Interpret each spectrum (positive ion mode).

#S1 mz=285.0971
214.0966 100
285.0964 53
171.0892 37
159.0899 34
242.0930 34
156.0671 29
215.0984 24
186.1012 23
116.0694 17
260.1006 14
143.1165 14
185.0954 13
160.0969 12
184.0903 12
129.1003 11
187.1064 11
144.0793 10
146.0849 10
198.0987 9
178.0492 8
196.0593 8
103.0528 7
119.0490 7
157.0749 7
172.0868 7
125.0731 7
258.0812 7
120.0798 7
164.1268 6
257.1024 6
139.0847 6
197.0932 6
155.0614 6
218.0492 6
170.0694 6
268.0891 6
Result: Ion formula probably C14H13N4O3+. Elutes at 2.2 min.
Fragment ions: 285.0964 C14H13N4O3+ (precursor); 257.1024 C13H13N4O2+; 242.0930 C13H12N3O2+; 214.0966 C12H12N3O+; 186.1012 C11H12N3+; 178.0492 C9H8NO3+; 172.0868 C10H10N3+; 170.0694 C10H8N3+; 159.0899 C10H11N2+; 157.0749 C10H9N2+; 144.0793 C10H10N+; 120.0798 C8H10N+; 119.0490 C8H7O+; 103.0528 C8H7+

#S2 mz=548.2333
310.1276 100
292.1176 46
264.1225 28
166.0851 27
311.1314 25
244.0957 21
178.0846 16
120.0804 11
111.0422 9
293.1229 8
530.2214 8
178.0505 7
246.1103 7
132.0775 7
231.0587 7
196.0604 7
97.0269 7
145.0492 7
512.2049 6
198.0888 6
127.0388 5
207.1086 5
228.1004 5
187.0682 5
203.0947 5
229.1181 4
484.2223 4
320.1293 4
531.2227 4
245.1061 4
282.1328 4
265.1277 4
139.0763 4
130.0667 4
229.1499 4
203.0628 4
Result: Ion formula probably C24H38NO13+. Elutes at 2.0 min.
Fragment ions: 530.2214 C24H36NO12+; 310.1276 C15H20NO6+; 292.1176 C15H18NO5+; 264.1225 C14H18NO4+; 246.1103 C14H16NO3+; 244.0957 C14H14NO3+; 228.1004 C14H14NO2+; 198.0888 C13H12NO+; 196.0604 C9H10NO4+; 178.0846 C10H12NO2+; 178.0505 C9H8NO3+; 166.0851 C9H12NO2+; 145.0492 C6H9O4+; 127.0388 C6H7O3+; 120.0804 C8H10N+; 111.0422 C6H7O2+; 97.0269 C5H5O2+

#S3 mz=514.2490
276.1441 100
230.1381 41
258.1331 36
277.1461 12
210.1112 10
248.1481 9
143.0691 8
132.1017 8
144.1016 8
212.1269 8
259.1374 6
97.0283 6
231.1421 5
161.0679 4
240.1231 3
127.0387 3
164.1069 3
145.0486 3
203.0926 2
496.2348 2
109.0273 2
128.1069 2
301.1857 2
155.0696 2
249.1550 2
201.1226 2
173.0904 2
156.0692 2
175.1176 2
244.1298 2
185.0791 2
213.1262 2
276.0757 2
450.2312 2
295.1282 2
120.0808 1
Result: Candidate ion formulas, none certain: C21H40NO13+ (93% of fragment height); C25H40NO8S+ (100% of fragment height). Top candidate: [M+H]+ of C21H39NO13. If C21H40NO13+: fragment formulas: 276.1441 C12H22NO6+, 258.1331 C12H20NO5+, 248.1481 C11H22NO5+, 230.1381 C11H20NO4+, 212.1269 C11H18NO3+, 210.1112 C11H16NO3+, 144.1016 C7H14NO2+, 143.0691 C7H11O3+, 132.1017 C6H14NO2+, 97.0283 C5H5O2+. Elutes at 0.6 min.

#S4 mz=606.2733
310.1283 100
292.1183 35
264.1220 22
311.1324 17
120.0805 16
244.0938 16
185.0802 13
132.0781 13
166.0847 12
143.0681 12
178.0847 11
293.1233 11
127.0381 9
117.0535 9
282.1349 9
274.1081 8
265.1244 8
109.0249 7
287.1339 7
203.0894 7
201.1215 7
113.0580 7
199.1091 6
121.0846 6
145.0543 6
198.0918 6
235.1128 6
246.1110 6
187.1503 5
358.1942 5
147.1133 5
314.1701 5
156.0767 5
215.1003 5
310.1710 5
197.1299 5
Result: Small ions: 120.0805 C8H10N+, 117.0535 C5H9O3+. Possible markers: 120.0805 (phenylalanine immonium). Elutes at 2.7 min.

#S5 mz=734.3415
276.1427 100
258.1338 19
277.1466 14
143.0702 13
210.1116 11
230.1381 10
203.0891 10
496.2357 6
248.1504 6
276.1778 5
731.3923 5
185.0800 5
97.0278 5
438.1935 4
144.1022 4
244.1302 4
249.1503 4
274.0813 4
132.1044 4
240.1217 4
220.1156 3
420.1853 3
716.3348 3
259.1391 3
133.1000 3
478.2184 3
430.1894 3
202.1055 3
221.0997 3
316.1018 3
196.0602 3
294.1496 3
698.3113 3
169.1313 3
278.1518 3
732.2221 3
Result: Ion formula probably C30H56NO19+. Elutes at 1.6 min.
Fragment ions: 496.2357 C21H38NO12+; 438.1935 C18H32NO11+; 276.1778 C13H26NO5+; 276.1427 C12H22NO6+; 258.1338 C12H20NO5+; 248.1504 C11H22NO5+; 230.1381 C11H20NO4+; 210.1116 C11H16NO3+; 203.0891 C9H15O5+; 185.0800 C9H13O4+; 144.1022 C7H14NO2+; 143.0702 C7H11O3+; 97.0278 C5H5O2+

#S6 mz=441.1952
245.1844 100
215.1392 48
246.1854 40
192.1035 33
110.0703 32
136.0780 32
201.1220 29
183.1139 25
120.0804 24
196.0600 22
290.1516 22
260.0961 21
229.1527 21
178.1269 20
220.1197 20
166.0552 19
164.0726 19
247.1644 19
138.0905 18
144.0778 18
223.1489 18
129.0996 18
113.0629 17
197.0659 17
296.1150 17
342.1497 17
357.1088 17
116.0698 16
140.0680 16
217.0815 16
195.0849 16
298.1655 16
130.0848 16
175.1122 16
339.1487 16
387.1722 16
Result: Small ions: 120.0804 C8H10N+, 116.0698 C5H10NO2+. Possible markers: 120.0804 (phenylalanine immonium). Elutes at 2.4 min.

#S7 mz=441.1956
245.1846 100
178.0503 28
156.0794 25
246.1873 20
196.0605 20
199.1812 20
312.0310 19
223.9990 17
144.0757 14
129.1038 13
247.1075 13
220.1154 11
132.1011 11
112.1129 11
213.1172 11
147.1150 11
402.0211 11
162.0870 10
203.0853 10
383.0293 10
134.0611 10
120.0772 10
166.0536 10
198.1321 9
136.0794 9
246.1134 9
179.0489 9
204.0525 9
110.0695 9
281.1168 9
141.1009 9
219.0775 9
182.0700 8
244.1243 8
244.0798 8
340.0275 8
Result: Small ions: 112.1129 C7H14N+. Candidate ion formulas, none certain: C23H29N4O3S+ (88% of fragment height). Elutes at 1.8 min.

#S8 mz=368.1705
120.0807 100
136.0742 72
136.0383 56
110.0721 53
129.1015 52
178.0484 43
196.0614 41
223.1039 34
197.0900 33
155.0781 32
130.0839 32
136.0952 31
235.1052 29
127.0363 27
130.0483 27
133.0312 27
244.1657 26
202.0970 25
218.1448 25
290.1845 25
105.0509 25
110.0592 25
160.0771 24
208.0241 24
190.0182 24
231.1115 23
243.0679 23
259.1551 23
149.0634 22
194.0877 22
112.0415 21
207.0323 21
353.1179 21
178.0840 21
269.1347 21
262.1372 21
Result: Small ions: 136.0952 C5H14NO3+, 120.0807 C8H10N+. Possible markers: 120.0807 (phenylalanine immonium). Elutes at 1.7 min.

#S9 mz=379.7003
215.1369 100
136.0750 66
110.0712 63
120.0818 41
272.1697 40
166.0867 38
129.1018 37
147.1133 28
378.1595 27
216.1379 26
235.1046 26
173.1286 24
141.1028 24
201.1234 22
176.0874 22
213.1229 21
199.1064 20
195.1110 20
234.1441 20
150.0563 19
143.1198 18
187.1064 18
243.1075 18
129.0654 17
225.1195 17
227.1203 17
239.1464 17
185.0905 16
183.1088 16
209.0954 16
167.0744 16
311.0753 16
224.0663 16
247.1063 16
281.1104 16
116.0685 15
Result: Small ions: 141.1028 C7H13N2O+. Elutes at 2.6 min.

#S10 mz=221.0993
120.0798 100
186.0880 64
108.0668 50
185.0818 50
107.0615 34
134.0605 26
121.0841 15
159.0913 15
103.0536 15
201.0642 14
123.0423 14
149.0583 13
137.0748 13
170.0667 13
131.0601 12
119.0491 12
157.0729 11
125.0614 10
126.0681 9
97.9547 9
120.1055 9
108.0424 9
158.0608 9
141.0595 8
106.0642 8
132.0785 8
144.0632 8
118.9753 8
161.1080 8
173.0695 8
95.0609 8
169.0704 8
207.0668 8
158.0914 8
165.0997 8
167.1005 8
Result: Small ions: 95.0609 C5H7N2+. Elutes at 1.0 min.

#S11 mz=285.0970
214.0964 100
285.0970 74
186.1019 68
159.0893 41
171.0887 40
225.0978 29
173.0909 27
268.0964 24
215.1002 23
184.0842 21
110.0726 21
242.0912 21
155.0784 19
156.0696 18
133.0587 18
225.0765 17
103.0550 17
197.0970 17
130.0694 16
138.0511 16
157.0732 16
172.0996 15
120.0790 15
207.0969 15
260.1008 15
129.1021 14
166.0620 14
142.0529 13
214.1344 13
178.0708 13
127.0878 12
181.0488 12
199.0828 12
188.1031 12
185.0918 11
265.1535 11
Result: Mass differences fit HNCO to 242.0912, C2H4O2 to 225.0765. Elutes at 1.4 min.

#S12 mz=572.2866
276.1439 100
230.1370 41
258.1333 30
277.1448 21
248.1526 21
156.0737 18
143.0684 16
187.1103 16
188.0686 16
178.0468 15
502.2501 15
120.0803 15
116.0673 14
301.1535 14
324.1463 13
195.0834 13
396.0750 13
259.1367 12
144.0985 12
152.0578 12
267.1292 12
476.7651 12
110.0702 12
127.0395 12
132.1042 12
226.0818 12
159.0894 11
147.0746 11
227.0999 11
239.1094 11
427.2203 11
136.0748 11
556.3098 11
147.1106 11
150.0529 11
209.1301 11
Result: Small ions: 147.0746 C5H11N2O3+, 120.0803 C8H10N+. Elutes at 2.0 min.

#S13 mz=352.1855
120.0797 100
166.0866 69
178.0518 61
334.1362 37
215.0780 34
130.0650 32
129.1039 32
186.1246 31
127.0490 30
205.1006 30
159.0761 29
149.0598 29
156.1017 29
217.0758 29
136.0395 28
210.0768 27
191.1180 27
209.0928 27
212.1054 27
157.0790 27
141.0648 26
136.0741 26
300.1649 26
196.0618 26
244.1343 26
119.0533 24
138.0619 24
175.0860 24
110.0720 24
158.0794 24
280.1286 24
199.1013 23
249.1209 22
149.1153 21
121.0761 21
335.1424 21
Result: Small ions: 149.1153 C7H17O3+, 130.0650 C9H8N+. Possible markers: 130.0650 (indole methylene). Candidate ion formulas, none certain: C17H26N3O5+ (81% of fragment height). Elutes at 1.7 min.

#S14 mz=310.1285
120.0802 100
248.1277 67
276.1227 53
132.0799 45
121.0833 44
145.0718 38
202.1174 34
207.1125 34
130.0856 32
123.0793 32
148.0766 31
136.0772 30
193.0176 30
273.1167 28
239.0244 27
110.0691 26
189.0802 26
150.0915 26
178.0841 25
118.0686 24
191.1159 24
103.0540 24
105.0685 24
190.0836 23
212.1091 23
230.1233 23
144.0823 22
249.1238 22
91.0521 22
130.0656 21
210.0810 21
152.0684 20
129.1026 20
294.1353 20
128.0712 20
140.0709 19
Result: Mass differences fit C5H8O4 to 178.0841, C6H10O5 to 148.0766, C6H12O6 to 130.0656. Small ions: 130.0656 C9H8N+, 128.0712 C6H10NO2+, 103.0540 C8H7+. Possible markers: 130.0656 (indole methylene). Elutes at 1.1 min.

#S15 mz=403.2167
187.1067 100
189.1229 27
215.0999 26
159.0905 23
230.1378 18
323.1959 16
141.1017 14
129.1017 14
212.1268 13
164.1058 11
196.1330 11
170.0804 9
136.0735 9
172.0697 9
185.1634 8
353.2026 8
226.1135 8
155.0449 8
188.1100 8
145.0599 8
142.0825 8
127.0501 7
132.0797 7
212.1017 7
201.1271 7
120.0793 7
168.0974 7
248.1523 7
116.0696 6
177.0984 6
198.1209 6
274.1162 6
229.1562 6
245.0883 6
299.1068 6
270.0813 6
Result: Small ions: 172.0697 C6H10N3O3+, 116.0696 C5H10NO2+. Elutes at 2.5 min.

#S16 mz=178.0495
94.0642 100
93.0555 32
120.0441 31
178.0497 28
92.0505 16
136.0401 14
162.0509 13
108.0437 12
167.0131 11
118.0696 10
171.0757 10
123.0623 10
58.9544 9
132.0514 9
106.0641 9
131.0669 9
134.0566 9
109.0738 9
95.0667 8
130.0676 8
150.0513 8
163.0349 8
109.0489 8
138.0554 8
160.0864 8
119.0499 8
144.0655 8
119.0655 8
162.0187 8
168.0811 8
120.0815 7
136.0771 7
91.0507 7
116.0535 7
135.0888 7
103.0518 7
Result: C9H8NO3+; most likely C9H7NO3 as [M+H]+. No structure assigned. Elutes at 2.5 min.
Fragment ions: 178.0497 C9H8NO3+ (precursor); 136.0401 C7H6NO2+; 120.0441 C7H6NO+; 119.0499 C8H7O+; 108.0437 C6H6NO+; 106.0641 C7H8N+; 94.0642 C6H8N+; 92.0505 C6H6N+

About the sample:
Listed for the study as a whole: Homo sapiens, Rattus norvegicus
Mass spectrometer: maXis
Preparation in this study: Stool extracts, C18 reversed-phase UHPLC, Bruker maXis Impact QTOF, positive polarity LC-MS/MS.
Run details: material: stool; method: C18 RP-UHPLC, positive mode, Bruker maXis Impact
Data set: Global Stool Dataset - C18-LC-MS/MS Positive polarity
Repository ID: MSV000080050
